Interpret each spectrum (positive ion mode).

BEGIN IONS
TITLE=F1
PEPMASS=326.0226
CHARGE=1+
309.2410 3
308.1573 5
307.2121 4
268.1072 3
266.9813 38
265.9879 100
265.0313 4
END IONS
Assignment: Likely inorganic or metal-containing ion. This scan alone may not settle the call. Confidence 0.78. RT = 86.5 min

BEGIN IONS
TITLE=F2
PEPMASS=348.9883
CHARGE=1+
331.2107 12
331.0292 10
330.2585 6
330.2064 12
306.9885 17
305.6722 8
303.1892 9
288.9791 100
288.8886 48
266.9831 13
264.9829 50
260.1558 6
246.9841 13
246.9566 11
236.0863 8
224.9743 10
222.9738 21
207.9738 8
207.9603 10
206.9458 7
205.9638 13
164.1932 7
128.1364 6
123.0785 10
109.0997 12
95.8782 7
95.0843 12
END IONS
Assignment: Likely inorganic or metal-containing ion. Confidence 0.80. RT = 87.1 min

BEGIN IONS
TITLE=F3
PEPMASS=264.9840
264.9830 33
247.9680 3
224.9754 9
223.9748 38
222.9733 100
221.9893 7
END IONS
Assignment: Likely inorganic or metal-containing ion. Confidence 0.80. RT = 87.3 min

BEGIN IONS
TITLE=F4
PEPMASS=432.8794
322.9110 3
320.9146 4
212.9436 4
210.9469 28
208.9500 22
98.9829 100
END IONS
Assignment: Likely inorganic or metal-containing ion. Confidence 0.80. RT = 87.4 min

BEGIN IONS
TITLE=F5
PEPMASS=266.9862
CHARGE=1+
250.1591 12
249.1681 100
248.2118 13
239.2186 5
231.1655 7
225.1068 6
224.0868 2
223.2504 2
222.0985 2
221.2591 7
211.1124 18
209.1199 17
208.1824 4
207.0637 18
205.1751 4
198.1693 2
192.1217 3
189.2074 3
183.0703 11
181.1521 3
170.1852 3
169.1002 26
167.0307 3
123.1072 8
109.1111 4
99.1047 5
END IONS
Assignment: Likely inorganic or metal-containing ion. This scan alone may not settle the call. Confidence 0.78. RT = 87.5 min

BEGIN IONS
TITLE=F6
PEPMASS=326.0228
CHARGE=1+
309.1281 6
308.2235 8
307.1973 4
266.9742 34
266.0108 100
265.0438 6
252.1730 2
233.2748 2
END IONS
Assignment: Likely inorganic or metal-containing ion. This scan alone may not settle the call. Confidence 0.78. RT = 87.5 min

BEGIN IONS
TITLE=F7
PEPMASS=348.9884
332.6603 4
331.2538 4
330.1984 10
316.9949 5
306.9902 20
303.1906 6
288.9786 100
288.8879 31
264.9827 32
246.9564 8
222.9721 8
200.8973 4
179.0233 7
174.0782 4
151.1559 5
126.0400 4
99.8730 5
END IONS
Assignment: Likely inorganic or metal-containing ion. Confidence 0.80. RT = 88.1 min

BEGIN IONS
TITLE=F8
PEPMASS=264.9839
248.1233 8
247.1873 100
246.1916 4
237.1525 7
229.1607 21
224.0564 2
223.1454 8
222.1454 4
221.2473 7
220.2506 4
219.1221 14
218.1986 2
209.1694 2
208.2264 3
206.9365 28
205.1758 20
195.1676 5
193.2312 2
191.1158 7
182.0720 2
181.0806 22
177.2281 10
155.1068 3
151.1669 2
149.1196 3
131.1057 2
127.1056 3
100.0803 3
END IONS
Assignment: Likely inorganic or metal-containing ion. This scan alone may not settle the call. Confidence 0.78. RT = 88.3 min

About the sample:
Source: Homo sapiens
Instrument: LTQ Orbitrap Velos
Treatment: pandemic H1N1 influenza virus (Cal04)
Time: 24 h
Strain: Calu-3
Extract: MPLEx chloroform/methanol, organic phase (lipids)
Material: cultured lung cells, lipid extract
Method: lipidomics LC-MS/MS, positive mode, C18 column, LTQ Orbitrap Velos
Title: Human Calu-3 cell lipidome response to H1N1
Tags: omics, lipidomics, H7N9
